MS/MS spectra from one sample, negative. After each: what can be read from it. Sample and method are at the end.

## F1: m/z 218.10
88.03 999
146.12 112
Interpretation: Ion formula probably C9H16NO5-. This scan alone may not settle the call. tR 15.0 min. Collision energy 35.
Structure candidates for C9H17NO5 [M-H]-, most likely first: 21% pantothenic acid, CC(C)(CO)C(O)C(=O)NCCC(=O)O | 79% none of these

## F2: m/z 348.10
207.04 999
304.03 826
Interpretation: [M-H]- of C16H19N3O4S; a weak lead is Ampicillin, CC1(C)SC2C(NC(=O)C(N)c3ccccc3)C(=O)N2C1C(=O)O or something close to it. This scan alone may not settle the call. tR 15.0 min. Collision energy 35.
Structure candidates for C16H19N3O4S [M-H]-, most likely first: 54% Ampicillin, CC1(C)SC2C(NC(=O)C(N)c3ccccc3)C(=O)N2C1C(=O)O | 3% Penicillin T, CC1(C)SC2C(NC(=O)Cc3ccc(N)cc3)C(=O)N2C1C(=O)O | 43% none of these

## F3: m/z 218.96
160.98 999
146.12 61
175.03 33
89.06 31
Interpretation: Ion formula probably C8H5Cl2O3-. This scan alone may not settle the call. tR 15.0 min. Collision energy 35.

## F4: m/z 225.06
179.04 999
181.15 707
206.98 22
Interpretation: Ion formula probably C7H13O8-. Another ion of the same compound would help confirm this. tR 15.1 min. Collision energy 35.

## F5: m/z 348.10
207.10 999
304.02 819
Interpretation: [M-H]- of C16H19N3O4S; a weak lead is Ampicillin, CC1(C)SC2C(NC(=O)C(N)c3ccccc3)C(=O)N2C1C(=O)O or something close to it. This scan alone may not settle the call. tR 15.1 min. Collision energy 35.
Structure candidates for C16H19N3O4S [M-H]-, most likely first: 54% Ampicillin, CC1(C)SC2C(NC(=O)C(N)c3ccccc3)C(=O)N2C1C(=O)O | 3% Penicillin T, CC1(C)SC2C(NC(=O)Cc3ccc(N)cc3)C(=O)N2C1C(=O)O | 43% none of these

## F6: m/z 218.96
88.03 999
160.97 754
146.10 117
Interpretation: Ion formula probably C8H5Cl2O3-. This scan alone may not settle the call. tR 15.1 min. Collision energy 35.

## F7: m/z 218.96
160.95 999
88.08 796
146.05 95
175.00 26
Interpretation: The ion is C8H5Cl2O3-. This scan alone may not settle the call. tR 15.1 min. Collision energy 35.

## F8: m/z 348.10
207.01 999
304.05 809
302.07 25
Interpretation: [M-H]- of C16H19N3O4S; a weak lead is Ampicillin, CC1(C)SC2C(NC(=O)C(N)c3ccccc3)C(=O)N2C1C(=O)O or something close to it. This scan alone may not settle the call. tR 15.1 min. Collision energy 35.
Structure candidates for C16H19N3O4S [M-H]-, most likely first: 54% Ampicillin, CC1(C)SC2C(NC(=O)C(N)c3ccccc3)C(=O)N2C1C(=O)O | 3% Penicillin T, CC1(C)SC2C(NC(=O)Cc3ccc(N)cc3)C(=O)N2C1C(=O)O | 43% none of these

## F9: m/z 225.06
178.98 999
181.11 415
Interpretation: Ion formula probably C7H13O8-. Another ion of the same compound would help confirm this. tR 15.1 min. Collision energy 35.

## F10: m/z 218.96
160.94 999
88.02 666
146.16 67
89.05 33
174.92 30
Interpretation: The ion is C8H5Cl2O3-. This scan alone may not settle the call. tR 15.1 min. Collision energy 35.

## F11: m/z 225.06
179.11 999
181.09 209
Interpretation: Ion formula probably C7H13O8-. Another ion of the same compound would help confirm this. tR 15.1 min. Collision energy 35.

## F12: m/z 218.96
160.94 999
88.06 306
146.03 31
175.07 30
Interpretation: The ion is C8H5Cl2O3-. This scan alone may not settle the call. tR 15.2 min. Collision energy 35.

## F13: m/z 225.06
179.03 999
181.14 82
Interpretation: Ion formula probably C7H13O8-. Another ion of the same compound would help confirm this. tR 15.2 min. Collision energy 35.

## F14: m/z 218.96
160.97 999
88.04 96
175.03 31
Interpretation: Ion formula probably C8H5Cl2O3-. This scan alone may not settle the call. tR 15.2 min. Collision energy 35.

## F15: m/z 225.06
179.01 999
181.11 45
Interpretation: Ion formula probably C7H13O8-. Another ion of the same compound would help confirm this. tR 15.2 min. Collision energy 35.

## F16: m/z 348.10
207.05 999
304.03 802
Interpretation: Likely Ampicillin, CC1(C)SC2C(NC(=O)C(N)c3ccccc3)C(=O)N2C1C(=O)O or a close isomer (C16H19N3O4S, [M-H]-). This scan alone may not settle the call. tR 15.3 min. Collision energy 35.
Structure candidates for C16H19N3O4S [M-H]-, most likely first: 16% Ampicillin, CC1(C)SC2C(NC(=O)C(N)c3ccccc3)C(=O)N2C1C(=O)O | 84% none of these

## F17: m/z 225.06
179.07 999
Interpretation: Ion formula probably C7H13O8-. Another ion of the same compound would help confirm this. tR 15.3 min. Collision energy 35.

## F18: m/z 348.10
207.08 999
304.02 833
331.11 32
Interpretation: Ion formula probably C16H18N3O4S-. This scan alone may not settle the call. tR 15.4 min. Collision energy 35.

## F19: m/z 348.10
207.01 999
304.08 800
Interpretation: Likely Ampicillin, CC1(C)SC2C(NC(=O)C(N)c3ccccc3)C(=O)N2C1C(=O)O or a close isomer (C16H19N3O4S, [M-H]-). This scan alone may not settle the call. tR 15.4 min. Collision energy 35.
Structure candidates for C16H19N3O4S [M-H]-, most likely first: 16% Ampicillin, CC1(C)SC2C(NC(=O)C(N)c3ccccc3)C(=O)N2C1C(=O)O | 84% none of these

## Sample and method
Listed for the study as a whole: Jatropha curcas, blank sample
Acquired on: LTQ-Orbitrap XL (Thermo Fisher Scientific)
Run details: tissue: fruit; organism: Jatropha curcas; isolate: KDRI2022_SE15_JC0001; dev stage: stage 1 (female flower-buds)
Dataset: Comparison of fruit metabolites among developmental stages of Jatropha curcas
